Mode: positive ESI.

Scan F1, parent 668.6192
85.1010	14	C6H13+
87.0439	14	C4H7O2+
89.0596	73
90.0630	6
97.1011	4
117.0909	7	C6H13O2+
131.0699	4
133.0858	39
134.0892	4
177.1121	17
178.1161	3
221.1386	8
253.1039	4
282.1754	3
283.2632	87	C18H35O2+
311.2945	100	C20H39O2+
432.7786	4
668.6192	86	C41H82NO5+ precursor
Best ion formula, uncertain: C41H82NO5+. The spectrum may be mixed. RT 7.8 min. CE 35.

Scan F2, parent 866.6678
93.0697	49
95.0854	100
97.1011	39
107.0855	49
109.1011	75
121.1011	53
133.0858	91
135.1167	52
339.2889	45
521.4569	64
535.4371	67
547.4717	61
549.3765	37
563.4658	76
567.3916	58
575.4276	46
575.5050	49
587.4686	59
Fragments with one fitting formula: 135.1167 C10H15+, 109.1011 C8H13+, 107.0855 C8H11+, 97.1011 C7H13+, 95.0854 C7H11+, 93.0697 C7H9+. No confident formula. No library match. The spectrum may be mixed. RT 7.6 min. CE 35.

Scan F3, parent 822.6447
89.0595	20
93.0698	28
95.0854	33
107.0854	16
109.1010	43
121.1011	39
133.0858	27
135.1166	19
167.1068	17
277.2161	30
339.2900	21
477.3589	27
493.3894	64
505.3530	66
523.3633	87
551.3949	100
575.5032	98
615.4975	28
Fragments with one fitting formula: 135.1166 C10H15+, 109.1010 C8H13+, 107.0854 C8H11+, 95.0854 C7H11+, 93.0698 C7H9+, 89.0595 C4H9O2+. Often a marker: 89.0595 (polyethylene glycol unit); isomers are possible. No confident formula. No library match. RT 7.7 min. CE 35.

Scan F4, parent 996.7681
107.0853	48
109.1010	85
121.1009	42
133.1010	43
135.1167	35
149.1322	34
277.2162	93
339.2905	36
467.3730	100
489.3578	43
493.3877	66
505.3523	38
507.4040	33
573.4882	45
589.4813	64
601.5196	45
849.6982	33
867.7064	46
Fragments with one fitting formula: 149.1322 C11H17+, 135.1167 C10H15+, 109.1010 C8H13+, 107.0853 C8H11+. No confident formula. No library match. RT 7.6 min. CE 35.

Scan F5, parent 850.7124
95.0854	91	C7H11+
109.1010	63	C8H13+
253.1432	47	C14H21O4+
277.2166	51	C18H29O2+
339.2903	49	C21H39O3+
477.3589	82	C29H49O5+
493.3897	84	C30H53O5+
505.3539	52
519.4418	66	C33H59O4+
535.4368	98	C33H59O5+
559.4360	100
563.4669	71	C35H63O5+
575.5042	58	C37H67O4+
587.4675	52
601.5192	75	C39H69O4+
603.5356	53	C39H71O4+
615.4985	84
759.6137	49
Best ion formula, uncertain: C51H96NO8+. Confidence 0.58. The spectrum may be mixed. RT 7.7 min. CE 35.

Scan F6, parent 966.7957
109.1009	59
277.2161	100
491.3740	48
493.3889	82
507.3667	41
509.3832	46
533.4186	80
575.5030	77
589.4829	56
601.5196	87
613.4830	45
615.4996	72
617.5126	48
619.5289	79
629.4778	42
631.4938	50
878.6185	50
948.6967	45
Fragments with one fitting formula: 109.1009 C8H13+. No confident formula. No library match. RT 7.6 min. CE 35.

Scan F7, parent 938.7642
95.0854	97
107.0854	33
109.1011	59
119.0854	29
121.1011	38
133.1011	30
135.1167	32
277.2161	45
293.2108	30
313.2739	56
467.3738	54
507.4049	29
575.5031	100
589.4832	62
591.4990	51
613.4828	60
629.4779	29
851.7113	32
Fragments with one fitting formula: 135.1167 C10H15+, 119.0854 C9H11+, 109.1011 C8H13+, 107.0854 C8H11+, 95.0854 C7H11+. No confident formula. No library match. RT 7.7 min. CE 35.

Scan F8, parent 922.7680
95.0854	70	C7H11+
109.1011	57	C8H13+
123.1165	33	C9H15+
135.1166	34	C10H15+
277.2163	50	C18H29O2+
313.2732	51	C19H37O3+
507.4054	32	C31H55O5+
547.4732	35	C35H63O4+
573.4879	44	C37H65O4+
575.5035	99	C37H67O4+
589.4832	84	C37H65O5+
591.4971	74	C37H67O5+
613.4822	100
631.4899	68
825.6992	52	C53H93O6+ loss of C2H11NO3
834.5938	70
851.7104	94	C55H95O6+ loss of H9NO3
869.7210	59	C55H97O7+ loss of 2 H2O + NH3
Best ion formula, uncertain: C55H104NO9+. Confidence 0.66. RT 7.7 min. CE 35.

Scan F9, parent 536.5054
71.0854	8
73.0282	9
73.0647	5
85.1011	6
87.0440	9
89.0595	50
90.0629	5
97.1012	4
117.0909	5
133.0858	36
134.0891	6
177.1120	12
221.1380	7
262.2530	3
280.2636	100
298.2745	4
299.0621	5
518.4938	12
Neutral losses: H2O to 518.4938. Fragments with one fitting formula: 89.0595 C4H9O2+, 87.0440 C4H7O2+, 85.1011 C6H13+, 73.0282 C3H5O2+, 71.0854 C5H11+. Often a marker: 89.0595 (polyethylene glycol unit); isomers are possible. No confident formula. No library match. RT 7.7 min. CE 35.

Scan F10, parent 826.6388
93.0697	13	C7H9+
95.0854	34	C7H11+
109.1010	37	C8H13+
121.1011	12
263.2371	13	C18H31O+
313.2740	16	C19H37O3+
339.2894	15	C21H39O3+
491.3738	62	C30H51O5+
495.4052	100	C30H55O5+
507.3680	34	C30H51O6+
527.3593	19	C29H51O8+
535.3616	18
549.4874	19	C35H65O4+
553.3730	31	C31H53O8+
575.5043	22	C37H67O4+
577.5197	17	C37H69O4+
603.5350	43	C39H71O4+
619.5296	18	C39H71O5+
Best ion formula, uncertain: C47H88NO10+. The spectrum may be mixed. RT 7.7 min. CE 35.

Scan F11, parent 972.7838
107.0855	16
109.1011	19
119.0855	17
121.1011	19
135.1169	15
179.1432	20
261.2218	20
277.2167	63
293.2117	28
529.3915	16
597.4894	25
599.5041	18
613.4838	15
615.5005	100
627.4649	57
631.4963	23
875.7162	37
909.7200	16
Fragments with one fitting formula: 135.1169 C10H15+, 119.0855 C9H11+, 109.1011 C8H13+, 107.0855 C8H11+. No confident formula. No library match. RT 7.6 min. CE 35.

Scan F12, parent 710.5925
83.0860	44	C6H11+
87.0446	63	C4H7O2+
89.0603	100
95.0861	30	C7H11+
121.1019	26
133.0869	76
177.1134	41
311.2606	45	C22H33N+•
339.2930	28	C24H37N+•
439.3458	59
467.3774	24
496.2754	28
497.2768	30
547.4775	70
561.4931	27
609.4023	24
665.4673	42
675.5624	78
Best ion formula, uncertain: C42H80NO7+. Confidence 0.69. The spectrum may be mixed. RT 7.7 min. CE 35.

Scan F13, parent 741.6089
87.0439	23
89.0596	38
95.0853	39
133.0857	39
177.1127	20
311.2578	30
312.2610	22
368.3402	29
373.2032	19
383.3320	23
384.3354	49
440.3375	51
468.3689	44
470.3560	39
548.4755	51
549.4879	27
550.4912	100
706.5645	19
Fragments with one fitting formula: 95.0853 C7H11+, 89.0596 C4H9O2+, 87.0439 C4H7O2+. Often a marker: 89.0596 (polyethylene glycol unit); isomers are possible. No confident formula. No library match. RT 7.7 min. CE 35.

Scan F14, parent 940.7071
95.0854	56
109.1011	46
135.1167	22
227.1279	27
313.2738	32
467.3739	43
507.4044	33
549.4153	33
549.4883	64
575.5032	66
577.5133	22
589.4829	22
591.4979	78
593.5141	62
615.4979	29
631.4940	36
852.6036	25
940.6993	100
Fragments with one fitting formula: 135.1167 C10H15+, 109.1011 C8H13+, 95.0854 C7H11+. No confident formula. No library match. The spectrum may be mixed. RT 7.7 min. CE 35.

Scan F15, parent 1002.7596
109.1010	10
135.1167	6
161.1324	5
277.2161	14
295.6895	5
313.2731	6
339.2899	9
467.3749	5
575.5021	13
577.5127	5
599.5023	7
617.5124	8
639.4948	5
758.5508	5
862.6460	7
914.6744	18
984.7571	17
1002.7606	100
Fragments with one fitting formula: 161.1324 C12H17+, 135.1167 C10H15+, 109.1010 C8H13+. No confident formula. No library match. RT 7.6 min. CE 35.

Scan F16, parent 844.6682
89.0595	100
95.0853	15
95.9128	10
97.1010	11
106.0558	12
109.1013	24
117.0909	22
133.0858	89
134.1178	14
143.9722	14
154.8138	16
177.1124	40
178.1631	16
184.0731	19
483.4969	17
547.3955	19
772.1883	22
Fragments with one fitting formula: 134.1178 C6H16NO2+, 109.1013 C8H13+, 97.1010 C7H13+, 95.0853 C7H11+, 89.0595 C4H9O2+. Often a marker: 89.0595 (polyethylene glycol unit); isomers are possible. No confident formula. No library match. The spectrum may be mixed. RT 7.7 min. CE 35.

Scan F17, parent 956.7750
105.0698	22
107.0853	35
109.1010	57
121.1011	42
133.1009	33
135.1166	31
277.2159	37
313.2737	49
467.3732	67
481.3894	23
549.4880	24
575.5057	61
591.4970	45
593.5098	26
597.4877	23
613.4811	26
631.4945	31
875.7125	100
Fragments with one fitting formula: 135.1166 C10H15+, 109.1010 C8H13+, 107.0853 C8H11+, 105.0698 C8H9+. No confident formula. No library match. RT 7.8 min. CE 35.

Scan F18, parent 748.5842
85.1011	2
86.0963	6	C5H12N+
87.0441	3
89.0596	16
124.9997	4
133.0858	16
134.0893	3
177.1121	4
184.0734	100	C5H15NO4P+
221.1383	4
748.5868	16	C41H83NO8P+ precursor
[M+H]+ of PC 33:0, C41H82NO8P. This scan alone may not settle the call. Confidence 0.92. The spectrum may be mixed. RT 7.7 min. CE 35.

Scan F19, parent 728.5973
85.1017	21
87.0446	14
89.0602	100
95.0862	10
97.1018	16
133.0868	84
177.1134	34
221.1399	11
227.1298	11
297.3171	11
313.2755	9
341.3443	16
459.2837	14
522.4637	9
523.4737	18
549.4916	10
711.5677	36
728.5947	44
Neutral losses: NH3 to 711.5677. Fragments with one fitting formula: 97.1018 C7H13+, 95.0862 C7H11+, 89.0602 C4H9O2+, 87.0446 C4H7O2+, 85.1017 C6H13+. Often a marker: 89.0602 (polyethylene glycol unit); isomers are possible. No confident formula. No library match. RT 7.6 min. CE 35.

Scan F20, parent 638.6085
83.0854	4	C6H11+
85.1010	10	C6H13+
87.0439	24	C4H7O2+
89.0596	100
90.0629	14
97.1010	5	C7H13+
117.0909	7	C6H13O2+
131.0701	5	C6H11O3+
133.0858	69
134.0893	7
177.1120	27
178.1155	7
199.1251	8
221.1385	10
283.2631	51	C18H35O2+
299.0618	6
311.2946	55	C20H39O2+
638.6080	66	C40H80NO4+ precursor
The ion is C40H80NO4+. This scan alone may not settle the call. Confidence 0.90. RT 7.7 min. CE 35.

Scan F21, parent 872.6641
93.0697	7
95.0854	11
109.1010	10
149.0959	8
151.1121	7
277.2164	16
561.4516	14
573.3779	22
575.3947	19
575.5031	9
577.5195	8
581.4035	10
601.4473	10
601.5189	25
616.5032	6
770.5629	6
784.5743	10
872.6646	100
Fragments with one fitting formula: 151.1121 C10H15O+, 109.1010 C8H13+, 95.0854 C7H11+, 93.0697 C7H9+. No confident formula. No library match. RT 7.7 min. CE 35.

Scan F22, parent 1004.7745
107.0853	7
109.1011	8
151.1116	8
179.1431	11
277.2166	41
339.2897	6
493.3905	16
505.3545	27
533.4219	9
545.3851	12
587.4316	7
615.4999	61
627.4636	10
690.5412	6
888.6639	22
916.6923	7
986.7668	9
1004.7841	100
Fragments with one fitting formula: 151.1116 C10H15O+, 109.1011 C8H13+, 107.0853 C8H11+. No confident formula. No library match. RT 7.7 min. CE 35.

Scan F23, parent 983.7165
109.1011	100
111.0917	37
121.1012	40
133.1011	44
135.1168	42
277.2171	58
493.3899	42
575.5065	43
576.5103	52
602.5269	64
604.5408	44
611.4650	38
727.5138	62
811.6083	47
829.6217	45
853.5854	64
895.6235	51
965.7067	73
Neutral losses: H2O to 965.7067. Fragments with one fitting formula: 135.1168 C10H15+, 111.0917 C6H11N2+, 109.1011 C8H13+. No confident formula. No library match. The spectrum may be mixed. RT 7.6 min. CE 35.

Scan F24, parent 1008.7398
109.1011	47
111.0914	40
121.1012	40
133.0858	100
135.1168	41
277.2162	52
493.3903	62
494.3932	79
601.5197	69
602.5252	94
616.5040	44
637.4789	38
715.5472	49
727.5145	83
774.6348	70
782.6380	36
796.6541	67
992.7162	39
Fragments with one fitting formula: 135.1168 C10H15+, 111.0914 C6H11N2+, 109.1011 C8H13+. No confident formula. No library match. RT 7.7 min. CE 35.

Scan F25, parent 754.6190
89.0595	16
95.0853	17	C7H11+
97.1010	18	C7H13+
107.0854	18	C8H11+
125.0960	24	C8H13O+
133.0857	22
170.1175	100	C9H16NO2+
171.1210	28
227.1277	27	C12H19O4+
455.3569	29
481.3717	17	C25H53O8+
483.3886	19
508.4009	18	C30H54NO5+
509.4037	26	C27H57O8+
549.4862	64	C35H65O4+
550.4914	56
577.5193	29	C37H69O4+
719.5725	23
Best ion formula, uncertain: C44H84NO8+. This scan alone may not settle the call. Confidence 0.74. RT 7.8 min. CE 35.

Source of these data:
Organism: Homo sapiens
MS platform: Obitrap ID-X Tribrid
Method: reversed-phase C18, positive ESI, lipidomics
Time: 2-10 days (fresh, pre-placement)
Material: tibial bone
Clinical group: deceased body donor
Decomposition stage: Fresh
Project: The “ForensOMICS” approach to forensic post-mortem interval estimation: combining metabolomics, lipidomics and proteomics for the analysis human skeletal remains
